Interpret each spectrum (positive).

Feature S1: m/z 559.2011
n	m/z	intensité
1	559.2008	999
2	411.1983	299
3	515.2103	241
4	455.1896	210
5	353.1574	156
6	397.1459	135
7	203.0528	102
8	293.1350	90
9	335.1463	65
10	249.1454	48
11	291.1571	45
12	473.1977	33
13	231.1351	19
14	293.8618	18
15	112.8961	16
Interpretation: C23H36NaO14+; most likely C23H36O14 as [M+Na]+. No structure assigned. A better scan would help confirm this. Estimated probability 0.78. RT = 280 s.
Peaks:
  203.0528 C6H12NaO6+
  231.1351 C13H20NaO2+
  249.1454 C13H22NaO3+
  291.1571 C15H24NaO4+
  293.1350 C14H22NaO5+
  335.1463 C16H24NaO6+
  353.1574 C16H26NaO7+
  397.1459 C17H26NaO9+ loss of C6H10O5
  411.1983 C19H32NaO8+ loss of C4H4O6
  473.1977 C20H34NaO11+ loss of C3H2O3
  515.2103 C22H36NaO12+ loss of CO2
  559.2008 C23H36NaO14+ (precursor)

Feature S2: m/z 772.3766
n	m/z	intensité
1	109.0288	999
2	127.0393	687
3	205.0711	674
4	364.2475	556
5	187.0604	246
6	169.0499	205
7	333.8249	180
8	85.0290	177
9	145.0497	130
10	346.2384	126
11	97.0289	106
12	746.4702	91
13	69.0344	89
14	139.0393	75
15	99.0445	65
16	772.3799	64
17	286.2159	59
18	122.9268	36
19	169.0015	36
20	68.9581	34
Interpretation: C37H58NO16+; most likely C37H57NO16 as [M+H]+. No structure assigned. Estimated probability 0.73. RT = 281 s.
Peaks:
  69.0344 C4H5O+
  85.0290 C4H5O2+
  97.0289 C5H5O2+
  99.0445 C5H7O2+
  109.0288 C6H5O2+
  127.0393 C6H7O3+
  139.0393 C7H7O3+
  145.0497 C6H9O4+
  169.0499 C8H9O4+
  187.0604 C8H11O5+
  205.0711 C8H13O6+
  286.2159 C19H28NO+
  346.2384 C21H32NO3+
  364.2475 C21H34NO4+
  772.3799 C37H58NO16+ (precursor)

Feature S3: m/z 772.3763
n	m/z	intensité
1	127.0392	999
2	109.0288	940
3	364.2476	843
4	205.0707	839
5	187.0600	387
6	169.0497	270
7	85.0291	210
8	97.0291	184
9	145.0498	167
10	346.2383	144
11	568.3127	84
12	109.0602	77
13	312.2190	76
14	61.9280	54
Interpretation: C37H58NO16+; most likely C37H57NO16 as [M+H]+. No structure assigned. Estimated probability 0.73. RT = 283 s.
Peaks:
  85.0291 C4H5O2+
  97.0291 C5H5O2+
  109.0288 C6H5O2+
  127.0392 C6H7O3+
  145.0498 C6H9O4+
  169.0497 C8H9O4+
  187.0600 C8H11O5+
  205.0707 C8H13O6+
  346.2383 C21H32NO3+
  364.2476 C21H34NO4+
  568.3127 C29H46NO10+

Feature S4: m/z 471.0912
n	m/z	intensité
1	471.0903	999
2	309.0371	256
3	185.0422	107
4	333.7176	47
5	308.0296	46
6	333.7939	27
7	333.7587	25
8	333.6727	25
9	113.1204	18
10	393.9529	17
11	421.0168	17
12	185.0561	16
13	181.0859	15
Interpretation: [M+Na]+ of C21H20O11; probably quercitrin, CC1OC(Oc2c(-c3ccc(O)c(O)c3)oc3cc(O)cc(O)c3c2=O)C(O)C(O)C1O or a near isomer. A better scan would help confirm this. Estimated probability 0.72. RT = 286 s.
Peaks:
  181.0859 C10H13O3+
  185.0422 C6H10NaO5+
  308.0296 C15H9NaO6+•
  309.0371 C15H10NaO6+ loss of C6H10O5
  471.0903 C21H20NaO11+ (precursor)
Chance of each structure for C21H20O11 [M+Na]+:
  Kaempferol-3-O-glucoside, O=c1c(OC2OC(CO)C(O)C(O)C2O)c(-c2ccc(O)cc2)oc2cc(O)cc(O)c12 0.10
  quercitrin, CC1OC(Oc2c(-c3ccc(O)c(O)c3)oc3cc(O)cc(O)c3c2=O)C(O)C(O)C1O 0.03
  not listed 0.87

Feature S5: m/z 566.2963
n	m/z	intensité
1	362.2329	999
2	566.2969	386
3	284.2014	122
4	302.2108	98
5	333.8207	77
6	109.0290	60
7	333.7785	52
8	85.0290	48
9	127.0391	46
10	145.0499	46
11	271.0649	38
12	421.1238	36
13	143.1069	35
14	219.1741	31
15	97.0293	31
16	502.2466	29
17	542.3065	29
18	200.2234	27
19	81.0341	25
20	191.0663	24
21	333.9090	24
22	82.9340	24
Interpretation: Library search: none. Tentative formulas, best first: C29H44NO10+ (73% of fragment height). Under C29H44NO10+: main product ions: 362.2329 C21H32NO4+, 302.2108 C19H28NO2+, 284.2014 C19H26NO+, 145.0499 C6H9O4+, 127.0391 C6H7O3+, 109.0290 C6H5O2+, 85.0290 C4H5O2+. RT = 287 s

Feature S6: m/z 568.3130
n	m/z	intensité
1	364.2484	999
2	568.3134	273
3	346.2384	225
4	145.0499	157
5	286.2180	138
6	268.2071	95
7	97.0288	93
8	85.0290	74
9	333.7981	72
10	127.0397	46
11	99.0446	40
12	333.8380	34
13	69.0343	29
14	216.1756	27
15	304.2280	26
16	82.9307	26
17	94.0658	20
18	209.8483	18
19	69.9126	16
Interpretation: Best ion formula, uncertain: C29H46NO10+. Estimated probability 0.51. RT = 288 s.
Peaks:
  85.0290 C4H5O2+
  97.0288 C5H5O2+
  127.0397 C6H7O3+
  145.0499 C6H9O4+
  268.2071 C19H26N+
  286.2180 C19H28NO+
  346.2384 C21H32NO3+
  364.2484 C21H34NO4+
  568.3134 C29H46NO10+ (precursor)

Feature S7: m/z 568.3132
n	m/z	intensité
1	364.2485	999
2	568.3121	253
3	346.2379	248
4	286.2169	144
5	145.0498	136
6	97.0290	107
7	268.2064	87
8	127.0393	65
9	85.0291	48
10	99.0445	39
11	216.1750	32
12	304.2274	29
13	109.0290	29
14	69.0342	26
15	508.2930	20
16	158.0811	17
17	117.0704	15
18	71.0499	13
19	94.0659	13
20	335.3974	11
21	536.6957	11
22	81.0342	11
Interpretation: Best ion formula, uncertain: C29H46NO10+. Estimated probability 0.51. RT = 289 s.
Peaks:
  85.0291 C4H5O2+
  97.0290 C5H5O2+
  127.0393 C6H7O3+
  145.0498 C6H9O4+
  268.2064 C19H26N+
  286.2169 C19H28NO+
  346.2379 C21H32NO3+
  364.2485 C21H34NO4+
  568.3121 C29H46NO10+ (precursor)

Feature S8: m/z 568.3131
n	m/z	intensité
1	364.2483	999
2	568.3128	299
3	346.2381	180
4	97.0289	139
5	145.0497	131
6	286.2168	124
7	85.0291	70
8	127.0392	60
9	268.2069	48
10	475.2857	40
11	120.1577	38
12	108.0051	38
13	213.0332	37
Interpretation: Best ion formula, uncertain: C29H46NO10+. Estimated probability 0.51. RT = 290 s.
Peaks:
  85.0291 C4H5O2+
  97.0289 C5H5O2+
  127.0392 C6H7O3+
  145.0497 C6H9O4+
  268.2069 C19H26N+
  286.2168 C19H28NO+
  346.2381 C21H32NO3+
  364.2483 C21H34NO4+
  568.3128 C29H46NO10+ (precursor)

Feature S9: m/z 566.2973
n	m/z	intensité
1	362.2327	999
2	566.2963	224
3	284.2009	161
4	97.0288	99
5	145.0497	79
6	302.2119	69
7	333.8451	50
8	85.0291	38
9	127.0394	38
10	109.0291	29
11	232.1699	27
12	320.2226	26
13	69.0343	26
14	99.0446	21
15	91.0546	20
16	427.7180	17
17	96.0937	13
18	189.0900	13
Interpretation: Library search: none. Tentative formulas, best first: C29H44NO10+ (89% of fragment height). Fragments with one fitting formula: 97.0288 C5H5O2+. RT = 296 s

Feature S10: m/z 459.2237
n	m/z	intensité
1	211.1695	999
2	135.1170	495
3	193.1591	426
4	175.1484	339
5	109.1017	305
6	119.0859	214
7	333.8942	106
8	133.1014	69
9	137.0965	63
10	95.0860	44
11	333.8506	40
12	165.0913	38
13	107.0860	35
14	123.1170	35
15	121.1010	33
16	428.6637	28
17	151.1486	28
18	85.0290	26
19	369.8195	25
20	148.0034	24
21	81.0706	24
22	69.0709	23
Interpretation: [M+H]+ of C22H34O10; a weak lead is CC1=CC(=O)CC(C)(C)C1CCC(C)OC1OC(COC(=O)CC(=O)O)C(O)C(O)C1O or something close to it. Likely class: Fatty Acyls. Estimated probability 0.69. RT = 312 s.
Peaks:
  95.0860 C7H11+
  109.1017 C8H13+
  119.0859 C9H11+
  133.1014 C10H13+
  135.1170 C10H15+
  137.0965 C9H13O+
  175.1484 C13H19+
  193.1591 C13H21O+
  211.1695 C13H23O2+
Chance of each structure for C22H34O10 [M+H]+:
  CC1=CC(=O)CC(C)(C)C1CCC(C)OC1OC(COC(=O)CC(=O)O)C(O)C(O)C1O 0.69
  not listed 0.31

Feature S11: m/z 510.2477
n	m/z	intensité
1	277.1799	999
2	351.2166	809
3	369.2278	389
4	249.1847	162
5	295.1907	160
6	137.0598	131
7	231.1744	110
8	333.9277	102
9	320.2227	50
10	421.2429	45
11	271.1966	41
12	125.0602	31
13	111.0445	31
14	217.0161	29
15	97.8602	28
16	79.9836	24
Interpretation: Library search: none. Tentative formulas, best first: C29H36NO7+ (82% of fragment height). Under C29H36NO7+: fragments: 351.2166 C20H31O5+, 320.2227 C19H30NO3+, 295.1907 C17H27O4+, 277.1799 C17H25O3+, 249.1847 C16H25O2+, 231.1744 C16H23O+, 137.0598 C8H9O2+. RT = 328 s

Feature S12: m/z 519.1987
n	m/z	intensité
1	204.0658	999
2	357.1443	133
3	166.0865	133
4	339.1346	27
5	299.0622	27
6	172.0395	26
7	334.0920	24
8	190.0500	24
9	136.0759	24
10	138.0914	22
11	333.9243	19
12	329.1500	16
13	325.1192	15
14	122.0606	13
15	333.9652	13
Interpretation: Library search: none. Tentative formulas, best first: C25H31N2O10+ (88% of fragment height). RT = 330 s

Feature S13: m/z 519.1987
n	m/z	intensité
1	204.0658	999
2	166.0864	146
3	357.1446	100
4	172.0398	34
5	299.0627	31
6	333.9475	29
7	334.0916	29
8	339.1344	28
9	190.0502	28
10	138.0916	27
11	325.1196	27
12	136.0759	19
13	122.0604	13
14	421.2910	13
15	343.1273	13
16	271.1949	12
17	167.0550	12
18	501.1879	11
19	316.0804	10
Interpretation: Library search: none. Tentative formulas, best first: C25H31N2O10+ (90% of fragment height). Mass differences fit C6H10O5 to 357.1446. RT = 331 s

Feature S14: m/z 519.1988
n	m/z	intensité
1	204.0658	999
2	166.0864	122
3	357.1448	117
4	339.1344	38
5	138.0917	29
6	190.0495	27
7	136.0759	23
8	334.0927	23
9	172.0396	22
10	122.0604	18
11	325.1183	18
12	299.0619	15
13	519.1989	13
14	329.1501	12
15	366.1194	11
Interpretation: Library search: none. Tentative formulas, best first: C25H31N2O10+ (96% of fragment height). Mass differences fit C6H10O5 to 357.1448. RT = 331 s

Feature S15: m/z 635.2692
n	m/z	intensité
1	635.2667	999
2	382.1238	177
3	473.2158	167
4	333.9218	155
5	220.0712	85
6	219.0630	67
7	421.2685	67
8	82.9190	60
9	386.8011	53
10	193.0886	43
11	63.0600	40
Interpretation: C30H44NaO13+; most likely C30H44O13 as [M+Na]+. No structure assigned. A better scan would help confirm this. Estimated probability 0.90. RT = 333 s.
Peaks:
  219.0630 C10H12NaO4+
  220.0712 C10H13NaO4+•
  382.1238 C16H23NaO9+•
  473.2158 C24H34NaO8+ loss of C6H10O5
  635.2667 C30H44NaO13+ (precursor)

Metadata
Source: Hibiscus sabdariffa
Mass spectrometer: Orbitrap Fusion
Sample: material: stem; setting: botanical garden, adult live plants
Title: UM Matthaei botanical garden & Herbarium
